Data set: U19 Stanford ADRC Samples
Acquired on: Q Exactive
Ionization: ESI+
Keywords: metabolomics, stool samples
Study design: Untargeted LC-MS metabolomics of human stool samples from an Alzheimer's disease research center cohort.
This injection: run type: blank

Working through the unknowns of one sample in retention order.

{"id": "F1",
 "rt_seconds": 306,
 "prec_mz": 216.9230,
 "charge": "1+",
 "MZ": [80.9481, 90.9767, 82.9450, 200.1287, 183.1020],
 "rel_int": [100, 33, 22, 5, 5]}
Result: Probably not a sample metabolite as such: salt cluster ion, C2O2ClF3Na3+. Estimated probability 0.97.

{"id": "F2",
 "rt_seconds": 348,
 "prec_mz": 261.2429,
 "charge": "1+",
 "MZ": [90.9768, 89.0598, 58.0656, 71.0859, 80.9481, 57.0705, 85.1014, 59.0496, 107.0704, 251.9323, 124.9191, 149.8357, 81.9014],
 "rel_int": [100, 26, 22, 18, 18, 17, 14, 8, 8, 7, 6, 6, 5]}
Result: Best ion formula, uncertain: C15H33O3+. Much of the strong signal is not assigned to this ion.

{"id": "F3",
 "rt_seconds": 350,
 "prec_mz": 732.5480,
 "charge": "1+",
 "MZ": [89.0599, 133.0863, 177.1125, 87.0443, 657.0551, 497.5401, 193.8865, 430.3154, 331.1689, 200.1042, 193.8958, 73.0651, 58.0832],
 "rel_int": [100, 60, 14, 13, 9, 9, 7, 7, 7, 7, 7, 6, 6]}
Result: [M+NH4]+ of C36H74O13; a weak lead is CCCCCCCCCCCCOCCOCCOCCOCCOCCOCCOCCOCCOCCOCCOCCOCCO or something close to it. Estimated probability 0.57.
Peak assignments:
  177.1125 C8H17O4+
  133.0863 C6H13O3+
  89.0599 C4H9O2+
  87.0443 C4H7O2+
  73.0651 C4H9O+
Candidates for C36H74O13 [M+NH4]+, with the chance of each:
  CCCCCCCCCCCCOCCOCCOCCOCCOCCOCCOCCOCCOCCOCCOCCOCCO (0.57)
  CCCCCCCCCCCCC(O)COCCOCCOCCOCCOCCOCCOCCOCCOCCOCCOCCO (0.03)
  none of these (0.40)

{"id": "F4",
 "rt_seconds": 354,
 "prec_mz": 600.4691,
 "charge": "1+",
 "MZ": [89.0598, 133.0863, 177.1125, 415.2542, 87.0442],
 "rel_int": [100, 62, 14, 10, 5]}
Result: [M+NH4]+ of C30H62O10; probably Polidocanol, CCCCCCCCCCCCOCCOCCOCCOCCOCCOCCOCCOCCOCCO or a near isomer. Class: Organooxygen compounds. Estimated probability 0.86.
Peak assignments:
  415.2542 C18H39O10+ (C12H27N lost)
  177.1125 C8H17O4+
  133.0863 C6H13O3+
  89.0598 C4H9O2+
  87.0442 C4H7O2+
Candidates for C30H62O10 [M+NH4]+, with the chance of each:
  Polidocanol, CCCCCCCCCCCCOCCOCCOCCOCCOCCOCCOCCOCCOCCO (0.86)
  none of these (0.14)

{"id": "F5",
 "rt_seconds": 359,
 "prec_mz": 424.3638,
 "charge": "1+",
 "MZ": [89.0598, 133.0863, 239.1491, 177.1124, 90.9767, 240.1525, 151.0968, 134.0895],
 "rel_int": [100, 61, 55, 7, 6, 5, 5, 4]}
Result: [M+NH4]+ of C22H46O6; probably Laureth-5, CCCCCCCCCCCCOCCOCCOCCOCCOCCO or a near isomer. Class: Organooxygen compounds. Estimated probability 0.78.
Peak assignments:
  239.1491 C10H23O6+ (C12H27N lost)
  151.0968 C6H15O4+
Candidates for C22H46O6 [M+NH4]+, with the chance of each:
  Laureth-5, CCCCCCCCCCCCOCCOCCOCCOCCOCCO (0.49)
  CCCCCCCCCCC(C)OCCOCCOCCOCCOCCO (0.17)
  CCCCCCCCCC(CC)OCCOCCOCCOCCOCCO (0.09)
  CCCCCCCC(CCCC)OCCOCCOCCOCCOCCO (0.04)
  none of these (0.21)

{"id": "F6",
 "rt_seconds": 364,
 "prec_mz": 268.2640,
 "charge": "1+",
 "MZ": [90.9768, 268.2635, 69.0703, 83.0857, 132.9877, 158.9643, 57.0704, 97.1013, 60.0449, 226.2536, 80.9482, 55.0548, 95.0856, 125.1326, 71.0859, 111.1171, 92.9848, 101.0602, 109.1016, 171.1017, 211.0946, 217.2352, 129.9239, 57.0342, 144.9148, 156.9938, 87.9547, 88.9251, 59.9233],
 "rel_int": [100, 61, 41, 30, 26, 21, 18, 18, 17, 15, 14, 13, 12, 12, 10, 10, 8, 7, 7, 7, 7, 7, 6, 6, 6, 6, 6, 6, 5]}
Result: Best ion formula, uncertain: C17H34NO+. Estimated probability 0.80.
Peak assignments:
  268.2635 precursor
  226.2536 C15H32N+ (C2H2O lost)
  125.1326 C9H17+ (C8H17NO lost)
  111.1171 C8H15+ (C9H19NO lost)
  109.1016 C8H13+ (C9H21NO lost)
  97.1013 C7H13+ (C10H21NO lost)
  95.0856 C7H11+ (C10H23NO lost)
  83.0857 C6H11+ (C11H23NO lost)
  71.0859 C5H11+ (C12H23NO lost)
  69.0703 C5H9+ (C12H25NO lost)
  60.0449 C2H6NO+
  57.0704 C4H9+
  57.0342 C3H5O+
  55.0548 C4H7+
Candidates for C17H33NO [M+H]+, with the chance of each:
  N-[(E)-pentadec-2-enyl]acetamide, CCCCCCCCCCCCC=CCNC(C)=O (0.37)
  none of these (0.63)

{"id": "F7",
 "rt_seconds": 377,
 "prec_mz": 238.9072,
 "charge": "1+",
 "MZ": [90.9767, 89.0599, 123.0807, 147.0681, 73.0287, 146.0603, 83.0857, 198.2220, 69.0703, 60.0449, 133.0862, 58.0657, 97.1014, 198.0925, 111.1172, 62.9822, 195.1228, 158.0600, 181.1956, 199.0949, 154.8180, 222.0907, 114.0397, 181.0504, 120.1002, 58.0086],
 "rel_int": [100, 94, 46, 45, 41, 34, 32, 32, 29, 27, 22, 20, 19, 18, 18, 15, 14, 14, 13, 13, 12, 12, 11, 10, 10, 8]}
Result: No annotation.

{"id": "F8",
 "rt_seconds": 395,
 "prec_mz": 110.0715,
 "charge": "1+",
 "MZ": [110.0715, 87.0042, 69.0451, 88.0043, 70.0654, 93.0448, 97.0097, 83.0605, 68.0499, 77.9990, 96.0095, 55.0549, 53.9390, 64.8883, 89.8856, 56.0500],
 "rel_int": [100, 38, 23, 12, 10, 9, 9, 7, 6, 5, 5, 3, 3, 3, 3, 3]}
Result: Composition C5H8N3+; not identified further. A better scan would help confirm this.

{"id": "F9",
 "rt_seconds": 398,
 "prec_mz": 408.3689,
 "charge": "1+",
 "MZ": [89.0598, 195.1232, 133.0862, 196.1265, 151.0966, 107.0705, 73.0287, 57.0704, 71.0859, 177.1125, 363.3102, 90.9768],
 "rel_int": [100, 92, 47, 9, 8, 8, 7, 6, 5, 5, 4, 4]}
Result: [M+NH4]+ of C22H46O5; a weak lead is 2-[2-[2-(2-tetradecoxyethoxy)ethoxy]ethoxy]ethanol, CCCCCCCCCCCCCCOCCOCCOCCOCCO or something close to it. Class: Organooxygen compounds. Estimated probability 0.63.
Peak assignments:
  363.3102 C20H43O5+ (C2H7N lost)
  195.1232 C8H19O5+
  151.0966 C6H15O4+
  107.0705 C4H11O3+
  73.0287 C3H5O2+
  71.0859 C5H11+
  57.0704 C4H9+
Candidates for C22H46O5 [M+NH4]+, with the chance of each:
  2-[2-[2-(2-tetradecoxyethoxy)ethoxy]ethoxy]ethanol, CCCCCCCCCCCCCCOCCOCCOCCOCCO (0.63)
  none of these (0.37)

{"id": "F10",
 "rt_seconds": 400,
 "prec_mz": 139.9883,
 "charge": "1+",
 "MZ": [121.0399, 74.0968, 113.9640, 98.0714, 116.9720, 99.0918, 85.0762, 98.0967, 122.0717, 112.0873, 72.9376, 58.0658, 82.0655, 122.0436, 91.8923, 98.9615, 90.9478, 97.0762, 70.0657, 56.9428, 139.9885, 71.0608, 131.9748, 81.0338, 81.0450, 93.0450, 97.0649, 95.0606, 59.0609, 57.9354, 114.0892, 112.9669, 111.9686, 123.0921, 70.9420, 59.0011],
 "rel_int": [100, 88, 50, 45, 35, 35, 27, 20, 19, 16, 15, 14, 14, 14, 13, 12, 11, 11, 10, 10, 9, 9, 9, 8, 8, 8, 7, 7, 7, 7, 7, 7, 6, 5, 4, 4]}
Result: Not annotated.

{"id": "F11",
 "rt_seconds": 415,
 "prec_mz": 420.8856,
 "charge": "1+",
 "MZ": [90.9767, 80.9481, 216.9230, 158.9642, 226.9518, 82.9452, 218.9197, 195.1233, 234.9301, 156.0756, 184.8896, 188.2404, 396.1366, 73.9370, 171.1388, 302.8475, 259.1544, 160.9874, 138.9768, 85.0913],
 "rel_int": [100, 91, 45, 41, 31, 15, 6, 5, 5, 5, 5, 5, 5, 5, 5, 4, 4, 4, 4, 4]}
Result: Reads as inorganic or metal-containing ion. Estimated probability 0.80.

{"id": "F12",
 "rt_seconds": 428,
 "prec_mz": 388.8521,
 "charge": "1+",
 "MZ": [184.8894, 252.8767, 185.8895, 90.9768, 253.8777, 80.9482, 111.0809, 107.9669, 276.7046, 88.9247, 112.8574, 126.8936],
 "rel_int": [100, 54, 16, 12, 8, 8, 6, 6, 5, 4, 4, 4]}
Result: Reads as inorganic or metal-containing ion. Estimated probability 0.80.

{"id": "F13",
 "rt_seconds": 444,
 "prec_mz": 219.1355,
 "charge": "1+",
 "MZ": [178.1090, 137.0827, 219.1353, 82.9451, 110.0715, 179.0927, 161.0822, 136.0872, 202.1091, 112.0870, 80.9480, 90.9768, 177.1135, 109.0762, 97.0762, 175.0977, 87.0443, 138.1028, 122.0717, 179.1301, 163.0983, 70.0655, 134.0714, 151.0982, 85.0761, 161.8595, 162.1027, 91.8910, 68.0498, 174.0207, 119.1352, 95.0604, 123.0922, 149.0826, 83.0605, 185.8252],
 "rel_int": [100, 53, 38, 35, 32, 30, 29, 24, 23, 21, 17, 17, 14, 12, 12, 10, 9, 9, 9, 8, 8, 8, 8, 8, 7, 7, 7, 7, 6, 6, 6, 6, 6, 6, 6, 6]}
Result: Composition C10H15N6+; not identified further. A better scan would help confirm this. Estimated probability 0.95.
Peak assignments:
  219.1353 precursor
  202.1091 C10H12N5+ (NH3 lost)
  179.1301 C9H15N4+ (CN2 lost)
  178.1090 C8H12N5+ (C2H3N lost)
  175.0977 C9H11N4+ (CH4N2 lost)
  163.0983 C8H11N4+ (C2H4N2 lost)
  162.1027 C9H12N3+ (CH3N3 lost)
  161.0822 C8H9N4+ (C2H6N2 lost)
  151.0982 C7H11N4+ (C3H4N2 lost)
  149.0826 C7H9N4+ (C3H6N2 lost)
  138.1028 C7H12N3+ (C3H3N3 lost)
  137.0827 C6H9N4+ (C4H6N2 lost)
  136.0872 C7H10N3+ (C3H5N3 lost)
  134.0714 C7H8N3+ (C3H7N3 lost)
  123.0922 C7H11N2+ (C3H4N4 lost)
  122.0717 C6H8N3+ (C4H7N3 lost)
  112.0870 C5H10N3+ (C5H5N3 lost)
  110.0715 C5H8N3+ (C5H7N3 lost)
  109.0762 C6H9N2+ (C4H6N4 lost)
  97.0762 C5H9N2+ (C5H6N4 lost)
  95.0604 C5H7N2+ (C5H8N4 lost)
  85.0761 C4H9N2+ (C6H6N4 lost)
  83.0605 C4H7N2+ (C6H8N4 lost)
  70.0655 C4H8N+ (C6H7N5 lost)
  68.0498 C4H6N+ (C6H9N5 lost)

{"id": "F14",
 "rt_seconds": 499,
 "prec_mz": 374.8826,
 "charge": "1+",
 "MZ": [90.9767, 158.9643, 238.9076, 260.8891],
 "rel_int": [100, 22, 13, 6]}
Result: Reads as inorganic or metal-containing ion. Estimated probability 0.80.
